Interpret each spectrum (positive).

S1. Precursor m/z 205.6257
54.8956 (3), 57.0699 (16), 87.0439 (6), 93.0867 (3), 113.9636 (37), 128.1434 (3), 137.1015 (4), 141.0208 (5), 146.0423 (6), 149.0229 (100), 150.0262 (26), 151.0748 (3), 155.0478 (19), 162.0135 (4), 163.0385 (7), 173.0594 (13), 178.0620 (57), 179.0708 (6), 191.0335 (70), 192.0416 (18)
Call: Unassigned. Retention time: 10.6 min.

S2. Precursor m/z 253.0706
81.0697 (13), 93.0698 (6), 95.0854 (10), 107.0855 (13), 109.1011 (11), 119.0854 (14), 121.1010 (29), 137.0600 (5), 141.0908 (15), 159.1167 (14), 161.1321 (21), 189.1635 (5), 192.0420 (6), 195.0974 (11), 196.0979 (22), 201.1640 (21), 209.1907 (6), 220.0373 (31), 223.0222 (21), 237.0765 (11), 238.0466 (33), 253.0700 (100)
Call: Best ion formula, uncertain: C12H13O6+. Estimated probability 0.60. Retention time: 10.5 min.
Fragment ions: 81.0697 C6H9+ | 93.0698 C7H9+ | 107.0855 C8H11+ | 119.0854 C9H11+ | 121.1010 C9H13+ | 137.0600 C8H9O2+ | 192.0420 C10H8O4+• | 220.0373 C11H8O5+• | 223.0222 C10H7O6+ | 238.0466 C11H10O6+• | 253.0700 precursor
Structure candidates for C12H12O6 [M+H]+, most likely first: 5-hydroxy-2,6,7-trimethoxychromen-4-one, COc1cc(=O)c2c(O)c(OC)c(OC)cc2o1 5% | 8-hydroxy-5,6,7-trimethoxychromen-2-one, COc1c(OC)c(O)c2oc(=O)ccc2c1OC 5% | none of these 90%

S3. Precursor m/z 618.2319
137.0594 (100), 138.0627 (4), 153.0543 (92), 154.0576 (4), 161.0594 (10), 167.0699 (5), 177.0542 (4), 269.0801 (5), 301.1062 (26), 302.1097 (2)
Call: Best ion formula, uncertain: C34H36NO10+. Another ion of the same compound would help confirm this. Estimated probability 0.74. Retention time: 10.3 min.
Fragment ions: 137.0594 C8H9O2+ | 153.0543 C8H9O3+ | 161.0594 C10H9O2+ | 167.0699 C9H11O3+ | 269.0801 C16H13O4+ | 301.1062 C17H17O5+

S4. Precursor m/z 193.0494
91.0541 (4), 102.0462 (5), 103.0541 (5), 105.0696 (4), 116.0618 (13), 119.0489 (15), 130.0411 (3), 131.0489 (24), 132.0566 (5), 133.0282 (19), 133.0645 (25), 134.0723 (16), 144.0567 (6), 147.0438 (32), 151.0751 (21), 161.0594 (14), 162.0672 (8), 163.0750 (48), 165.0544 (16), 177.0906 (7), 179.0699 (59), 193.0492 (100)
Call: Composition C10H9O4+; not identified further. Retention time: 10.4 min.

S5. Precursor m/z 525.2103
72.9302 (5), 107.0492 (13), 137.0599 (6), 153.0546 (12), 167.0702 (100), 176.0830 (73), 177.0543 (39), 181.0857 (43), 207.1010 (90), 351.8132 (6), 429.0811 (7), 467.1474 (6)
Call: Ranked ion formulas (unconfirmed): C29H33O9+ (84% of fragment height). Retention time: 10.5 min.

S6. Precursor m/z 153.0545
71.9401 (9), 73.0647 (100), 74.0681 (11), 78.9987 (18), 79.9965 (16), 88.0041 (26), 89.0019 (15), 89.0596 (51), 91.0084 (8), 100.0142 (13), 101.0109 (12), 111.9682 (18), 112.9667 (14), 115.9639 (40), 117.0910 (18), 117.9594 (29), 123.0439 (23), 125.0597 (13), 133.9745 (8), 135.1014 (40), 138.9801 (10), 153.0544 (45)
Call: Ion C8H9O3+, likely [M+H]+ of C8H8O3; structure open. Retention time: 10.7 min.

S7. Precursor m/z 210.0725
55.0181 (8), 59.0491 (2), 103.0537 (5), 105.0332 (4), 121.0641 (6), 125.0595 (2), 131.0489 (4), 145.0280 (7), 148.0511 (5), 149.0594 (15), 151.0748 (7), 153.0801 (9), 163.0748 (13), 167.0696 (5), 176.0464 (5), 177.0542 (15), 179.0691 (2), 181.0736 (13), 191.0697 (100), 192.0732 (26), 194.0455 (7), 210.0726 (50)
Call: Fragments with one fitting formula: 55.0181 C3H3O+. Retention time: 10.3 min.

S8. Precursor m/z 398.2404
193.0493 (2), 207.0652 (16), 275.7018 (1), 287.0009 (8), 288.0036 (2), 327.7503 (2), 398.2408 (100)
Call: Ion C21H33N3NaO3+, likely [M+Na]+ of C21H33N3O3; structure open. Another ion of the same compound would help confirm this. Estimated probability 0.86. Retention time: 10.4 min.

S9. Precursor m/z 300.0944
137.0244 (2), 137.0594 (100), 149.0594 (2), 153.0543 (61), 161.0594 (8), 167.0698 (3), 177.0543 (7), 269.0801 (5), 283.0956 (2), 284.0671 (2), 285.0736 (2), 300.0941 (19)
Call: No annotation. Retention time: 10.4 min.

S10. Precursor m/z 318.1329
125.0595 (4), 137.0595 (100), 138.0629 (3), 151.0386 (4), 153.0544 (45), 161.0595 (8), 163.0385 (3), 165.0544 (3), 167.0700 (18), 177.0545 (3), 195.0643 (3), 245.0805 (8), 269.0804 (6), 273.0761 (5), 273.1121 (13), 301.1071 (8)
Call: Best ion formula, uncertain: C17H20NO5+. Estimated probability 0.81. Retention time: 10.3 min.
Fragment ions: 137.0595 C8H9O2+ | 153.0544 C8H9O3+ | 161.0595 C10H9O2+ | 167.0700 C9H11O3+ | 245.0805 C14H13O4+ | 269.0804 C16H13O4+ | 273.0761 C15H13O5+ | 273.1121 C16H17O4+ | 301.1071 C17H17O5+

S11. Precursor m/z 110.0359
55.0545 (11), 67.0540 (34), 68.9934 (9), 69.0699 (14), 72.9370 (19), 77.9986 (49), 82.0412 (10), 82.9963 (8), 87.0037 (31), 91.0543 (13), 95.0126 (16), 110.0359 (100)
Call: Precursor loses CO to 82.0412. Fragments with one fitting formula: 95.0126 C5H3O2+, 55.0545 C4H7+. Retention time: 10.4 min.

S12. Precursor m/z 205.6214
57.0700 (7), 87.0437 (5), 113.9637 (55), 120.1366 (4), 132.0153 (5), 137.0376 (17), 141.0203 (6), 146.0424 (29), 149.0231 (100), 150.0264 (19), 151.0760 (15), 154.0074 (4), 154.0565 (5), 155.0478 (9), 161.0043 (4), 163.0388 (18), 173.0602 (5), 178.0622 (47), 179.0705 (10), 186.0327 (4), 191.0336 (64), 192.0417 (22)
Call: Not annotated. Retention time: 10.6 min.

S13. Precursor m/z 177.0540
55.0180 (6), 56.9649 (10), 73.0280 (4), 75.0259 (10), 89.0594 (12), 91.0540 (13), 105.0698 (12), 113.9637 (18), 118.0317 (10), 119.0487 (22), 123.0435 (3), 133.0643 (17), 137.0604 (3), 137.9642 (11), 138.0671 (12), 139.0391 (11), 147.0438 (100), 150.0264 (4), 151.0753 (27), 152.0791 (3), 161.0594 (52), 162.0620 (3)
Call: Ion C10H9O3+, likely [M+H]+ of C10H8O3; structure open. Estimated probability 0.83. Retention time: 10.6 min.
Fragment ions: 55.0180 C3H3O+ | 91.0540 C7H7+ | 105.0698 C8H9+ | 119.0487 C8H7O+ | 133.0643 C9H9O+ | 139.0391 C7H7O3+ | 147.0438 C9H7O2+

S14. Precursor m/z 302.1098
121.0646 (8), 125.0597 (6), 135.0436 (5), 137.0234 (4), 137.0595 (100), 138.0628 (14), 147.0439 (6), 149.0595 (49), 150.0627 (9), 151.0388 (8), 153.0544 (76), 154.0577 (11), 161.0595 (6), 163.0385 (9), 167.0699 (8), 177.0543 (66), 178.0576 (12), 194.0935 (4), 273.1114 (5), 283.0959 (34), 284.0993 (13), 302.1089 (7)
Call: Unknown. Retention time: 10.4 min.

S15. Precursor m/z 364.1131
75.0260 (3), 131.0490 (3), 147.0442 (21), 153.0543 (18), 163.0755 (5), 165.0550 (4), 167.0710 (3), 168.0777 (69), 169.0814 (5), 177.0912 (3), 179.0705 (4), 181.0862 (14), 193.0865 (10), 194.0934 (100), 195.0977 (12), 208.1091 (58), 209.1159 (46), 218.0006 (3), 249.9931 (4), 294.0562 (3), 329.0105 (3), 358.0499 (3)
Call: Ranked ion formulas (unconfirmed): C16H18N3O7+ (85% of fragment height). Top candidate: [M+H]+ of C16H17N3O7. Under C16H18N3O7+: peaks explained: 193.0865 C11H13O3+, 181.0862 C10H13O3+, 179.0705 C10H11O3+, 163.0755 C10H11O2+, 153.0543 C8H9O3+, 147.0442 C9H7O2+. Retention time: 10.4 min.

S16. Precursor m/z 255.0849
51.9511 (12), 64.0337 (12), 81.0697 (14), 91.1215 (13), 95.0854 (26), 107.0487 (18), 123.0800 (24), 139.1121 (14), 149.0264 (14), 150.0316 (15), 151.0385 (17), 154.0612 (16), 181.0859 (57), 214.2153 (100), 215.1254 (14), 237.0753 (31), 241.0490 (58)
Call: Precursor loses H2O to 237.0753. Fragments with one fitting formula: 95.0854 C7H11+, 81.0697 C6H9+. Retention time: 10.5 min.

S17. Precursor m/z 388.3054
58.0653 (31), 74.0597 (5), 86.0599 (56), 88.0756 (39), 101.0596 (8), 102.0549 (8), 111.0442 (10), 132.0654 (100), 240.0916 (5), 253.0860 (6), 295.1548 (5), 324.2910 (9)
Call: Ion C21H42NO5+, likely [M+H]+ of C21H41NO5; structure open. This scan alone may not settle the call. Estimated probability 0.78. Retention time: 10.3 min.
Fragment ions: 58.0653 C3H8N+ | 74.0597 C3H8NO+ | 86.0599 C4H8NO+ | 88.0756 C4H10NO+ | 101.0596 C5H9O2+ | 102.0549 C4H8NO2+ | 111.0442 C6H7O2+ | 132.0654 C5H10NO3+ | 324.2910 C20H38NO2+

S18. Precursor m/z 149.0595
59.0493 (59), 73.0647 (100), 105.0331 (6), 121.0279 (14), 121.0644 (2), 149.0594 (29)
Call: Composition C9H9O2+; not identified further. Retention time: 10.2 min.

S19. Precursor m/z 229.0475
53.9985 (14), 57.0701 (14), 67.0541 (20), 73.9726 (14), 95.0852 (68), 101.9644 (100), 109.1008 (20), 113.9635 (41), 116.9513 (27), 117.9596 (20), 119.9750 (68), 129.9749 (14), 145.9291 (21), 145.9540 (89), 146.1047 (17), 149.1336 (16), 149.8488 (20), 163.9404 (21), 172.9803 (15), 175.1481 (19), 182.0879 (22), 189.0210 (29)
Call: Fragments with one fitting formula: 67.0541 C5H7+, 57.0701 C4H9+. Retention time: 10.6 min.

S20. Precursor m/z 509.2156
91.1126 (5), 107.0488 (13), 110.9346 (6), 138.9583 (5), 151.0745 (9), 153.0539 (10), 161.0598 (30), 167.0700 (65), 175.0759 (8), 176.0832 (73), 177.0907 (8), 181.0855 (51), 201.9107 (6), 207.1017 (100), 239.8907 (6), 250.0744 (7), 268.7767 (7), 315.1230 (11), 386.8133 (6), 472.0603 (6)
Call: Ranked ion formulas (unconfirmed): C29H33O8+ (72% of fragment height). Retention time: 10.7 min.

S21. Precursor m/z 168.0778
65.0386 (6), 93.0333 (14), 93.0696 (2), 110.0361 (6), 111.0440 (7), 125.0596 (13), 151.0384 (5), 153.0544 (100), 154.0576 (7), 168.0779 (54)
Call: Fragments with one fitting formula: 65.0386 C5H5+. Ranked ion formulas (unconfirmed): C5H15NO3P+ (86% of fragment height). Retention time: 10.4 min.

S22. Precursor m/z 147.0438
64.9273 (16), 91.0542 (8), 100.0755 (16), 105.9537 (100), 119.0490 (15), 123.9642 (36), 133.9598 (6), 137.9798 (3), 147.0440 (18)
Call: Composition C9H7O2+; not identified further. Some main peaks are unassigned, so the spectrum may be mixed. Retention time: 10.5 min.

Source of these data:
The study covers: Aspergillaceae sp., Meruliaceae sp.
MS platform: Q Exactive Plus
Study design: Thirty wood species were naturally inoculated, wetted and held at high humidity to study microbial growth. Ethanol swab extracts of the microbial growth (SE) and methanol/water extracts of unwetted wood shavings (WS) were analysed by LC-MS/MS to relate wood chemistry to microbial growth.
Material: unwetted wood shavings
Extract: 50/50 methanol/water
Study: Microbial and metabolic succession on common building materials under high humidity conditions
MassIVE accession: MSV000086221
